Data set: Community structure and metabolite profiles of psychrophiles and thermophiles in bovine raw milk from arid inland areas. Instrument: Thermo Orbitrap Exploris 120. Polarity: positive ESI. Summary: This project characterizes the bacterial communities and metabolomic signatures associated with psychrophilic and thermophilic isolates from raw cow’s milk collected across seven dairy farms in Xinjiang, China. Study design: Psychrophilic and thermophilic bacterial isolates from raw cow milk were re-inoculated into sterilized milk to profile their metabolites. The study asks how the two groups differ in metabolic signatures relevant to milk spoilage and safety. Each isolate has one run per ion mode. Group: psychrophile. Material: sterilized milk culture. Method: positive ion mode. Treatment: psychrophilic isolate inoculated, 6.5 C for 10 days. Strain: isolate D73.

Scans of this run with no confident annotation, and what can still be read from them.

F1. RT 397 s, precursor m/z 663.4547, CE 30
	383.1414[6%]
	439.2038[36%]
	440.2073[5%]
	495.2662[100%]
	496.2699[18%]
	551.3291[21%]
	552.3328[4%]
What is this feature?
[M+H]+ of C42H63O4P, probably Tris(2,4-di-tert-butylphenyl)phosphate, CC(C)(C)c1ccc(OP(=O)(Oc2ccc(C(C)(C)C)cc2C(C)(C)C)Oc2ccc(C(C)(C)C)cc2C(C)(C)C)c(C(C)(C)C)c1. Likely class: Organic phosphoric acids and derivatives. Estimated probability 0.83.
Annotated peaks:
383.1414 C22H24O4P+
439.2038 C26H32O4P+
495.2662 C30H40O4P+
551.3291 C34H48O4P+
Structure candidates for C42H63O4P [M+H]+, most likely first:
Tris(2,4-di-tert-butylphenyl)phosphate, CC(C)(C)c1ccc(OP(=O)(Oc2ccc(C(C)(C)C)cc2C(C)(C)C)Oc2ccc(C(C)(C)C)cc2C(C)(C)C)c(C(C)(C)C)c1 (83%)
none of these (17%)

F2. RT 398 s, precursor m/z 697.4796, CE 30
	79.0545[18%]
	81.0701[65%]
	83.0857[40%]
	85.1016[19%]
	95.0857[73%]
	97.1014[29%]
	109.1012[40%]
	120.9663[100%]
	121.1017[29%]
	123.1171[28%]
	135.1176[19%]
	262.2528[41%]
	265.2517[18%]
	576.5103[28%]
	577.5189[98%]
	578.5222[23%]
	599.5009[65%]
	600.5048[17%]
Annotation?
The ion is C39H70O8P+. Likely class: Glycerophospholipids. A better scan would help confirm this. Estimated probability 0.94.
Annotated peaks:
79.0545 C6H7+
81.0701 C6H9+
83.0857 C6H11+
85.1016 C6H13+
95.0857 C7H11+
97.1014 C7H13+
109.1012 C8H13+
121.1017 C9H13+
123.1171 C9H15+
135.1176 C10H15+
577.5189 C37H69O4+

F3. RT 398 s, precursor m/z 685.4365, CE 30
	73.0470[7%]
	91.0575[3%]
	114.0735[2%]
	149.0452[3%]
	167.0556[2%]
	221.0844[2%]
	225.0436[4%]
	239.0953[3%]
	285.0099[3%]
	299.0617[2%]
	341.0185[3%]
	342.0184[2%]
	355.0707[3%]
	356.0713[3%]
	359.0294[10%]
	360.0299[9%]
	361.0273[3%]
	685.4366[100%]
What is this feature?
Reads as siloxane background ion. Estimated probability 0.95. The spectrum may be mixed.

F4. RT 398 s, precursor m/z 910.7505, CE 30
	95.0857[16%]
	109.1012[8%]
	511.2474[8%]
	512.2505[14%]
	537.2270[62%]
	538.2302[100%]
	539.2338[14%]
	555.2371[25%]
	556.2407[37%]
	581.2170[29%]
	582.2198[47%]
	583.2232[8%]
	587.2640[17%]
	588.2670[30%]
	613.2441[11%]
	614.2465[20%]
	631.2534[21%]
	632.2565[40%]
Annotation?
The ion is C57H100NO7+. A better scan would help confirm this. Much of the strong signal is not assigned to this ion. The spectrum may be mixed.

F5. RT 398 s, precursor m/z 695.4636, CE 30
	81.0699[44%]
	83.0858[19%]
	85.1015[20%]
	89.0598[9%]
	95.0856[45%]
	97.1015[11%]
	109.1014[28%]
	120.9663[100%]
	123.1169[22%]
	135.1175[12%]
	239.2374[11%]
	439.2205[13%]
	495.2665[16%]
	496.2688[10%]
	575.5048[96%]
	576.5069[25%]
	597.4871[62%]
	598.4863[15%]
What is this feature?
The ion is C37H69NaO8P+. Likely class: Glycerophospholipids. Estimated probability 0.97.
Annotated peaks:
81.0699 C6H9+
83.0858 C6H11+
85.1015 C6H13+
95.0856 C7H11+
97.1015 C7H13+
109.1014 C8H13+
123.1169 C9H15+
135.1175 C10H15+
239.2374 C16H31O+
597.4871 C37H66NaO4+

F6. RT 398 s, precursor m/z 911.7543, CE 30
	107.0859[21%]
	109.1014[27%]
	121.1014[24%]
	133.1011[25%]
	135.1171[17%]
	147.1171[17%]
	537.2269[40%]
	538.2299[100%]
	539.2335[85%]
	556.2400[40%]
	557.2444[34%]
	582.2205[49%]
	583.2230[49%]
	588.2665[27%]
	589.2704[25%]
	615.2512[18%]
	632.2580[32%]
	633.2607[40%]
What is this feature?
The ion is C57H100NO7+. What was isolated is the M+1 isotope of that ion.

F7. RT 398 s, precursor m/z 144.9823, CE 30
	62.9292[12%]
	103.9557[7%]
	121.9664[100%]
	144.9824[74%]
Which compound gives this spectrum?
Reads as inorganic or metal-containing ion. Estimated probability 0.80.

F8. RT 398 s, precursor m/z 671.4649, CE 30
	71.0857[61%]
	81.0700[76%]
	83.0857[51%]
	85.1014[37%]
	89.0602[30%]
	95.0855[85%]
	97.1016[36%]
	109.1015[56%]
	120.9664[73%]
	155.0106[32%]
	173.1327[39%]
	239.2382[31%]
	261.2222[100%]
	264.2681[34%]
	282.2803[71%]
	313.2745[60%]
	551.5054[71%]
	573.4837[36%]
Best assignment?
C37H68O8P+; most likely C37H67O8P as [M+H]+. No structure assigned. Likely class: Glycerophospholipids. A better scan would help confirm this. Estimated probability 0.92.
Annotated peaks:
71.0857 C5H11+
81.0700 C6H9+
83.0857 C6H11+
85.1014 C6H13+
95.0855 C7H11+
97.1016 C7H13+
109.1015 C8H13+
155.0106 C3H8O5P+
173.1327 C13H17+
239.2382 C16H31O+
261.2222 C18H29O+
313.2745 C19H37O3+
551.5054 C35H67O4+
